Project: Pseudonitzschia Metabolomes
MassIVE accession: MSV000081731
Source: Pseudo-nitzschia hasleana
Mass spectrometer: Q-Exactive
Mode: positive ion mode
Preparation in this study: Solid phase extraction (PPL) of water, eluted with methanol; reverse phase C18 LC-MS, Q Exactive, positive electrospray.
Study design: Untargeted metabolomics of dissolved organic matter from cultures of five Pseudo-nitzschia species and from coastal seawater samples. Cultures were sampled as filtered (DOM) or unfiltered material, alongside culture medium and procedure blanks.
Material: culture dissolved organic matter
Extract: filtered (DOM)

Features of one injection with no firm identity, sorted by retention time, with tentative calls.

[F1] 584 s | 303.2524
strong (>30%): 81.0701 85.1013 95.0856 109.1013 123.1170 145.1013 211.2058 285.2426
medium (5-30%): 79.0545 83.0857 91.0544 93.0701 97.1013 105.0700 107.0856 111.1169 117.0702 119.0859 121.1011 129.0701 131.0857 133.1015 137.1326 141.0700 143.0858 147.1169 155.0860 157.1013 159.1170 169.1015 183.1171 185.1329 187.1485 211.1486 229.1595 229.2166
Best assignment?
A weak lead: MG 14:0, C17H34O4, [M+H]+. (p = 0.62).
Assigned peaks: 79.0545 = C6H7+; 81.0701 = C6H9+; 83.0857 = C6H11+; 85.1013 = C6H13+; 91.0544 = C7H7+; 93.0701 = C7H9+; 95.0856 = C7H11+; 97.1013 = C7H13+; 105.0700 = C8H9+; 107.0856 = C8H11+; 109.1013 = C8H13+; 111.1169 = C8H15+; 117.0702 = C9H9+; 119.0859 = C9H11+; 121.1011 = C9H13+; 123.1170 = C9H15+; 131.0857 = C10H11+; 133.1015 = C10H13+; 137.1326 = C10H17+; 145.1013 = C11H13+; 147.1169 = C11H15+; 159.1170 = C12H15+; 187.1485 = C14H19+; 211.2058 = C14H27O+ loss of C3H8O3; 229.2166 = C14H29O2+ loss of C3H6O2; 285.2426 = C17H33O3+ loss of H2O

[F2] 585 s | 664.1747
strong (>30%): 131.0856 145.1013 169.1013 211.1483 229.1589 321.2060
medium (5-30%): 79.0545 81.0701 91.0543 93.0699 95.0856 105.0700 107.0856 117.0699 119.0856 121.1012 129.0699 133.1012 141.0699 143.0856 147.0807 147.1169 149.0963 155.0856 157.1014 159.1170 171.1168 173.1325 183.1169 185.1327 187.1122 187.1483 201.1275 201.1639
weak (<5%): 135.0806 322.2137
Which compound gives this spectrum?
By mass alone: 173.1325 C13H17+, 171.1168 C13H15+, 169.1013 C13H13+, 159.1170 C12H15+, 157.1014 C12H13+, 155.0856 C12H11+, 149.0963 C10H13O+, 147.1169 C11H15+, 145.1013 C11H13+, 143.0856 C11H11+, 141.0699 C11H9+, 133.1012 C10H13+, 131.0856 C10H11+, 129.0699 C10H9+, 121.1012 C9H13+, 119.0856 C9H11+, 117.0699 C9H9+, 107.0856 C8H11+, 105.0700 C8H9+, 95.0856 C7H11+, 93.0699 C7H9+, 91.0543 C7H7+, 81.0701 C6H9+, 79.0545 C6H7+. Commonly read as 91.0543 (benzyl or tropylium), though other structures fit.

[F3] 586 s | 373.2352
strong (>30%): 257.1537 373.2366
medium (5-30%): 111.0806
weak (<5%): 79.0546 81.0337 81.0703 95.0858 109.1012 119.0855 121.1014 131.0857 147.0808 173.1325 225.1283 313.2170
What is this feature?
Best ion formula, uncertain: C21H34NaO4+. Another ion of the same compound would help confirm this.

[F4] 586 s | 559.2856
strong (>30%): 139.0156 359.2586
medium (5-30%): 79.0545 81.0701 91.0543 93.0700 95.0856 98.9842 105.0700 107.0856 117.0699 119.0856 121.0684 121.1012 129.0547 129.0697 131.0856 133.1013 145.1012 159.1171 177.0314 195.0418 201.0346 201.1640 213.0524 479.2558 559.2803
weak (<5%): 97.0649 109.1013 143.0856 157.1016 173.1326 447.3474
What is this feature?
Best ion formula, uncertain: C28H48O7PS+. (p = 0.85).
Assigned peaks: 79.0545 = C6H7+; 81.0701 = C6H9+; 91.0543 = C7H7+; 93.0700 = C7H9+; 95.0856 = C7H11+; 97.0649 = C6H9O+; 98.9842 = H4O4P+; 105.0700 = C8H9+; 107.0856 = C8H11+; 109.1013 = C8H13+; 117.0699 = C9H9+; 119.0856 = C9H11+; 121.0684 = C5H13OS+; 121.1012 = C9H13+; 129.0547 = C6H9O3+; 129.0697 = C10H9+; 131.0856 = C10H11+; 133.1013 = C10H13+; 139.0156 = C3H8O4P+; 143.0856 = C11H11+; 145.1012 = C11H13+; 157.1016 = C12H13+; 159.1171 = C12H15+; 173.1326 = C13H17+; 177.0314 = C6H10O4P+; 195.0418 = C6H12O5P+; 201.1640 = C15H21+; 213.0524 = C6H14O6P+; 359.2586 = C23H35O3+; 447.3474 = C28H47O4+; 479.2558 = C26H40O6P+ loss of C2H8OS; 559.2803 = C28H48O7PS+ precursor

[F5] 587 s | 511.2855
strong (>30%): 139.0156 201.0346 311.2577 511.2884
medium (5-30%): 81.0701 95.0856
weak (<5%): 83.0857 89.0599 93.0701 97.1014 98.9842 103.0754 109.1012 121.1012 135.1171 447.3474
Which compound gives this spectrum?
By mass alone: 135.1171 C10H15+, 121.1012 C9H13+, 95.0856 C7H11+, 83.0857 C6H11+, 81.0701 C6H9+.

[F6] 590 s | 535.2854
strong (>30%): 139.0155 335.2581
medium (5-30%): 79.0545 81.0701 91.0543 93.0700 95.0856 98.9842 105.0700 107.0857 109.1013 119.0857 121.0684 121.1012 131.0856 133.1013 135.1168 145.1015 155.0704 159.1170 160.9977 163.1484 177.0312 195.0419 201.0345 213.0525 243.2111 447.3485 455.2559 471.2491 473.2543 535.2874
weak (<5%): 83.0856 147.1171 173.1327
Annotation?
By mass alone: 163.1484 C12H19+, 159.1170 C12H15+, 155.0704 C8H11O3+, 145.1015 C11H13+, 135.1168 C10H15+, 133.1013 C10H13+, 131.0856 C10H11+, 121.1012 C9H13+, 119.0857 C9H11+, 109.1013 C8H13+, 107.0857 C8H11+, 105.0700 C8H9+, 95.0856 C7H11+, 93.0700 C7H9+, 91.0543 C7H7+, 81.0701 C6H9+, 79.0545 C6H7+.

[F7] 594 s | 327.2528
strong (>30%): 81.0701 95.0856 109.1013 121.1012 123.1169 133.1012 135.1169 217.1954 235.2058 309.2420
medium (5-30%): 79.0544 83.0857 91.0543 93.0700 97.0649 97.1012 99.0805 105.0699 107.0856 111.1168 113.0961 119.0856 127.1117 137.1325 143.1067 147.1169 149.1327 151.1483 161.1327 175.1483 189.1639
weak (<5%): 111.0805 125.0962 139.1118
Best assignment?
A weak lead: MG 16:2, C19H34O4, [M+H]+. (p = 0.68).
Assigned peaks: 79.0544 = C6H7+; 81.0701 = C6H9+; 83.0857 = C6H11+; 91.0543 = C7H7+; 93.0700 = C7H9+; 95.0856 = C7H11+; 97.0649 = C6H9O+; 97.1012 = C7H13+; 99.0805 = C6H11O+; 105.0699 = C8H9+; 107.0856 = C8H11+; 109.1013 = C8H13+; 111.0805 = C7H11O+; 111.1168 = C8H15+; 113.0961 = C7H13O+; 119.0856 = C9H11+; 121.1012 = C9H13+; 123.1169 = C9H15+; 125.0962 = C8H13O+; 127.1117 = C8H15O+; 133.1012 = C10H13+; 135.1169 = C10H15+; 137.1325 = C10H17+; 139.1118 = C9H15O+; 143.1067 = C8H15O2+; 147.1169 = C11H15+; 149.1327 = C11H17+; 151.1483 = C11H19+; 161.1327 = C12H17+; 175.1483 = C13H19+; 217.1954 = C16H25+; 235.2058 = C16H27O+ loss of C3H8O3; 309.2420 = C19H33O3+ loss of H2O

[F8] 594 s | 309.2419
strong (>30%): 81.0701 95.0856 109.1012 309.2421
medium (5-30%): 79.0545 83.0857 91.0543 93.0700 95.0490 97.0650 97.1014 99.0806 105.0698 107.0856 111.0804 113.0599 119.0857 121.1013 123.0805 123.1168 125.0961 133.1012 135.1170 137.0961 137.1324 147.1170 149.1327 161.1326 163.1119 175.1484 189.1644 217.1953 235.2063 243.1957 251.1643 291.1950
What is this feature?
A weak lead: MG 16:2, C19H34O4, [M+H-H2O]+. (p = 0.58).
Assigned peaks: 79.0545 = C6H7+; 81.0701 = C6H9+; 83.0857 = C6H11+; 91.0543 = C7H7+; 93.0700 = C7H9+; 95.0490 = C6H7O+; 95.0856 = C7H11+; 97.0650 = C6H9O+; 97.1014 = C7H13+; 99.0806 = C6H11O+; 105.0698 = C8H9+; 107.0856 = C8H11+; 109.1012 = C8H13+; 111.0804 = C7H11O+; 113.0599 = C6H9O2+; 119.0857 = C9H11+; 121.1013 = C9H13+; 123.0805 = C8H11O+; 123.1168 = C9H15+; 125.0961 = C8H13O+; 133.1012 = C10H13+; 135.1170 = C10H15+; 137.0961 = C9H13O+; 137.1324 = C10H17+; 147.1170 = C11H15+; 149.1327 = C11H17+; 161.1326 = C12H17+; 163.1119 = C11H15O+; 175.1484 = C13H19+; 189.1644 = C14H21+; 217.1953 = C16H25+ loss of C3H8O3; 235.2063 = C16H27O+ loss of C3H6O2; 243.1957 = C14H27O3+ loss of C5H6; 251.1643 = C15H23O3+ loss of C4H10; 309.2421 = C19H33O3+ precursor

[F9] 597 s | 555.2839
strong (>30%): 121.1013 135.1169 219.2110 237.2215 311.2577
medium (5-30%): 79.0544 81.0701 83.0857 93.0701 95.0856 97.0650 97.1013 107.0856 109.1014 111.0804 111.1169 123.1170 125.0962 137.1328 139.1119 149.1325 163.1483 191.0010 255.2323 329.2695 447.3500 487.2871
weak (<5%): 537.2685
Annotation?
Likely formula C25H46O11S ([M+H]+, ion C25H47O11S+). (p = 0.86).
Assigned peaks: 79.0544 = C6H7+; 81.0701 = C6H9+; 83.0857 = C6H11+; 93.0701 = C7H9+; 95.0856 = C7H11+; 97.0650 = C6H9O+; 97.1013 = C7H13+; 107.0856 = C8H11+; 109.1014 = C8H13+; 111.0804 = C7H11O+; 111.1169 = C8H15+; 121.1013 = C9H13+; 123.1170 = C9H15+; 125.0962 = C8H13O+; 135.1169 = C10H15+; 137.1328 = C10H17+; 139.1119 = C9H15O+; 149.1325 = C11H17+; 163.1483 = C12H19+; 191.0010 = C6H7O5S+; 219.2110 = C16H27+; 237.2215 = C16H29O+; 255.2323 = C16H31O2+; 311.2577 = C19H35O3+; 329.2695 = C19H37O4+

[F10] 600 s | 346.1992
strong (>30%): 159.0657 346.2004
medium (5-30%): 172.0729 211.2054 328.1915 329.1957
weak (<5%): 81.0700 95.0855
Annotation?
Best ion formula, uncertain: C18H29NNaO4+. (p = 0.78).
Assigned peaks: 81.0700 = C6H9+; 95.0855 = C7H11+; 159.0657 = C7H11O4+; 172.0729 = C9H11NNaO+; 211.2054 = C14H27O+; 329.1957 = C18H28NNaO3+•; 346.2004 = C18H29NNaO4+ precursor

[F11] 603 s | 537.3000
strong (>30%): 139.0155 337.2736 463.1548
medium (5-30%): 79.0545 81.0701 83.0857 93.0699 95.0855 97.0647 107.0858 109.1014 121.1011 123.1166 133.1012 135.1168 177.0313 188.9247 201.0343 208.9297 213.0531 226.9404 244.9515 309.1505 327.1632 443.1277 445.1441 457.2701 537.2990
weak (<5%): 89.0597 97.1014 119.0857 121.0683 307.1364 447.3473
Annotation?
By mass alone: 135.1168 C10H15+, 133.1012 C10H13+, 123.1166 C9H15+, 121.1011 C9H13+, 109.1014 C8H13+, 107.0858 C8H11+, 97.0647 C6H9O+, 95.0855 C7H11+, 93.0699 C7H9+, 83.0857 C6H11+, 81.0701 C6H9+, 79.0545 C6H7+.

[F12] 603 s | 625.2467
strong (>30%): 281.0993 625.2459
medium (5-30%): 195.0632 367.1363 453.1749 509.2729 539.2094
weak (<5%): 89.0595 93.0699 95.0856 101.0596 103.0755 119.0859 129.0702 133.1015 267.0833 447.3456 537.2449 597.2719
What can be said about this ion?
[M+Na]+ of C28H42O14; best candidate, uncertain: CC1CC(=O)OC(C)CC(=O)OC(C)CC(=O)OC(C)CC(=O)OC(C)CC(=O)OC(C)CC(=O)OC(C)CC(=O)O1. (p = 0.55).
Assigned peaks: 89.0595 = C4H9O2+; 93.0699 = C7H9+; 95.0856 = C7H11+; 101.0596 = C5H9O2+; 103.0755 = C5H11O2+; 119.0859 = C9H11+; 129.0702 = C10H9+; 133.1015 = C10H13+; 195.0632 = C8H12NaO4+; 267.0833 = C11H16NaO6+; 281.0993 = C12H18NaO6+; 367.1363 = C16H24NaO8+; 509.2729 = C25H42NaO9+; 539.2094 = C24H36NaO12+ loss of C4H6O2; 625.2459 = C28H42NaO14+ precursor
Chance of each structure for C28H42O14 [M+Na]+: CC1CC(=O)OC(C)CC(=O)OC(C)CC(=O)OC(C)CC(=O)OC(C)CC(=O)OC(C)CC(=O)OC(C)CC(=O)O1 (0.55); CCC1OC(=O)C(CC)OC(=O)C(CC)OC(=O)C(CC)OC(=O)C(CC)OC(=O)C(CC)OC(=O)C(CC)OC1=O (0.06); not listed (0.39)

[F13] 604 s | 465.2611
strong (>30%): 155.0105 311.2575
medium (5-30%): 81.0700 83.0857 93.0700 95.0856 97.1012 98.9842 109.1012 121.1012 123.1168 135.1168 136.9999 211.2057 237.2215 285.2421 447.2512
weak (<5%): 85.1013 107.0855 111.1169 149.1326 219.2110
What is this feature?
Best ion formula, uncertain: C22H42O8P+. (p = 0.81).
Assigned peaks: 81.0700 = C6H9+; 83.0857 = C6H11+; 85.1013 = C6H13+; 93.0700 = C7H9+; 95.0856 = C7H11+; 97.1012 = C7H13+; 98.9842 = H4O4P+; 107.0855 = C8H11+; 109.1012 = C8H13+; 111.1169 = C8H15+; 121.1012 = C9H13+; 123.1168 = C9H15+; 135.1168 = C10H15+; 136.9999 = C3H6O4P+; 149.1326 = C11H17+; 155.0105 = C3H8O5P+; 211.2057 = C14H27O+; 219.2110 = C16H27+; 237.2215 = C16H29O+; 285.2421 = C17H33O3+; 311.2575 = C19H35O3+; 447.2512 = C22H40O7P+ loss of H2O

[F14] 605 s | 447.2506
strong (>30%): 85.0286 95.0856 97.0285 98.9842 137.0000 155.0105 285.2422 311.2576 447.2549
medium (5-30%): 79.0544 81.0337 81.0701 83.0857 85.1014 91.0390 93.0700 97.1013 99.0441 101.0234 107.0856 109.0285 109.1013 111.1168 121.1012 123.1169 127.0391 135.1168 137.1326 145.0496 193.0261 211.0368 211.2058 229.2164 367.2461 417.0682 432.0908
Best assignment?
Best ion formula, uncertain: C22H40O7P+. (p = 0.51).
Assigned peaks: 79.0544 = C6H7+; 81.0337 = C5H5O+; 81.0701 = C6H9+; 83.0857 = C6H11+; 85.0286 = C4H5O2+; 85.1014 = C6H13+; 91.0390 = C3H7O3+; 93.0700 = C7H9+; 95.0856 = C7H11+; 97.0285 = C5H5O2+; 97.1013 = C7H13+; 98.9842 = H4O4P+; 99.0441 = C5H7O2+; 101.0234 = C4H5O3+; 107.0856 = C8H11+; 109.0285 = C6H5O2+; 109.1013 = C8H13+; 111.1168 = C8H15+; 121.1012 = C9H13+; 123.1169 = C9H15+; 127.0391 = C6H7O3+; 135.1168 = C10H15+; 137.0000 = C3H6O4P+; 137.1326 = C10H17+; 145.0496 = C6H9O4+; 155.0105 = C3H8O5P+; 193.0261 = C6H10O5P+; 211.0368 = C6H12O6P+; 211.2058 = C14H27O+; 229.2164 = C14H29O2+; 285.2422 = C17H33O3+; 311.2576 = C19H35O3+; 447.2549 = C22H40O7P+ precursor

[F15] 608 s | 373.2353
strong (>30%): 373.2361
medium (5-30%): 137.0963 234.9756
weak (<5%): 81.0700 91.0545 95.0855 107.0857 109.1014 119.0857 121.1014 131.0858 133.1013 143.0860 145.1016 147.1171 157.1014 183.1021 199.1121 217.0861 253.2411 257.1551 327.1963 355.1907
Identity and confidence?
Best ion formula, uncertain: C21H34NaO4+.

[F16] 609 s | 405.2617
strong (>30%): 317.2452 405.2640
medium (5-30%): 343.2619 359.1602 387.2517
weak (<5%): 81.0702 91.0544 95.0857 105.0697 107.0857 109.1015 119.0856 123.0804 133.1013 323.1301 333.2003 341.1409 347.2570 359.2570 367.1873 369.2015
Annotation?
Formula candidates: C22H38NaO5+, score 0.41. Precursor loses H2O to 387.2517. By mass alone: 133.1013 C10H13+, 123.0804 C8H11O+, 119.0856 C9H11+, 109.1015 C8H13+, 105.0697 C8H9+, 91.0544 C7H7+, 81.0702 C6H9+.
